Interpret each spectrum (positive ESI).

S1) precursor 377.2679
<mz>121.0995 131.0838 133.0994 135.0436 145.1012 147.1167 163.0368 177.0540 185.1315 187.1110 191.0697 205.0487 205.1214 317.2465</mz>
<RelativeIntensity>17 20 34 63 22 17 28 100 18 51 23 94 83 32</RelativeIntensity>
<annotation>"C9H13+" "" "" "C8H7O2+" "C11H13+" "C11H15+" "" "C10H9O3+" "C14H17+ loss of C9H20O4" "C13H15O+ loss of C10H22O3" "C11H11O3+ loss of C12H26O" "" "C13H17O2+ loss of C10H20O2" "C21H33O2+ loss of C2H4O2"</annotation>
What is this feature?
Tentative composition C23H37O4+. tR 445 s.

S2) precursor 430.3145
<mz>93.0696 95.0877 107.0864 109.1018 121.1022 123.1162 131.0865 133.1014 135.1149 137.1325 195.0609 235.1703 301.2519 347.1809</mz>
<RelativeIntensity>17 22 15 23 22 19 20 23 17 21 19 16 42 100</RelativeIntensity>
<annotation>"C7H9+" "" "C8H11+" "C8H13+" "C9H13+" "C9H15+" "C10H11+" "C10H13+" "" "C10H17+" "" "C15H23O2+ loss of C8H21NO4" "C21H33O+ loss of C2H11NO5" ""</annotation>
What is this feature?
Tentative composition C23H44NO6+. Another ion of the same compound would help confirm this. tR 437 s.

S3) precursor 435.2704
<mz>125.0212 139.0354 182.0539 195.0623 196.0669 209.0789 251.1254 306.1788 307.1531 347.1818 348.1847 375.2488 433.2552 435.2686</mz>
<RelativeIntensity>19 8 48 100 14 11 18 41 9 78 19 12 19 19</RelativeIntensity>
<annotation>"C4H6NaO3+" "C5H8NaO3+" "" "C8H12NaO4+" "" "" "" "" "C15H24NaO5+ loss of C8H16O" "C18H28NaO5+ loss of C5H12O" "" "C21H36NaO4+ loss of C2H4O2" "" "C23H40NaO6+ precursor"</annotation>
Which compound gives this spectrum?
Tentative composition C23H40NaO6+. A better scan would help confirm this. tR 437 s.

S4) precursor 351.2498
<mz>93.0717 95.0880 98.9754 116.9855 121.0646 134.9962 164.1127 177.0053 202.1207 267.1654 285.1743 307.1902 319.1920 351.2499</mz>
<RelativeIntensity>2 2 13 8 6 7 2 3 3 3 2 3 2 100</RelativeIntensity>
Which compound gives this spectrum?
Tentative composition C21H35O4+. A better scan would help confirm this. tR 461 s.

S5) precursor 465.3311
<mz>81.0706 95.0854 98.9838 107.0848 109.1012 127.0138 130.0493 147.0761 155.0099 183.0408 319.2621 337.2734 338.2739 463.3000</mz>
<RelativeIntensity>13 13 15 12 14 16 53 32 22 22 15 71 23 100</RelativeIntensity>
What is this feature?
By mass alone: 81.0706 C6H9+. No confident formula. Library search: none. tR 452 s.

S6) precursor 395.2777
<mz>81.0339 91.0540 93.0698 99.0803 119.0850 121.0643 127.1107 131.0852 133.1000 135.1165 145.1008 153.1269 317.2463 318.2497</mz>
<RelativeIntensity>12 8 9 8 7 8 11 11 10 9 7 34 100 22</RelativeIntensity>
<annotation>"C5H5O+" "C7H7+" "C7H9+" "C6H11O+" "C9H11+" "C8H9O+" "C8H15O+" "C10H11+" "C10H13+" "C10H15+" "C11H13+" "C10H17O+" "C21H33O2+ loss of C2H6O3" ""</annotation>
What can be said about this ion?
Ion C23H39O5+, likely [M+H]+ of C23H38O5; structure open. tR 441 s.

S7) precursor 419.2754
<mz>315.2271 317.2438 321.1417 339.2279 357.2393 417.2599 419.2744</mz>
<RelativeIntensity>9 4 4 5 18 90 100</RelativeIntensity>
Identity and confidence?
Tentative composition C23H40NaO5+. A better scan would help confirm this. tR 438 s.

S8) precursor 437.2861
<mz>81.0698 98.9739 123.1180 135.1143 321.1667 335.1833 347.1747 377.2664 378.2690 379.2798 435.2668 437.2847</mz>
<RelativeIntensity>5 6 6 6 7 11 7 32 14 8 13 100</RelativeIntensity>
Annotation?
Losses from the precursor: C2H4O2 to 377.2664. By mass alone: 123.1180 C9H15+. Ranked ion formulas (unconfirmed): C20H41N2O8+ (score 0.16, explains 85%). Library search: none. tR 454 s.

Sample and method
Source given for the study: food metagenome
Acquired on: maXis
Material: food
Method: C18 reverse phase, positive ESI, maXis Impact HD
Extract: ethanol-water
Study: GFOP - Food - Plate1-26;28
Repository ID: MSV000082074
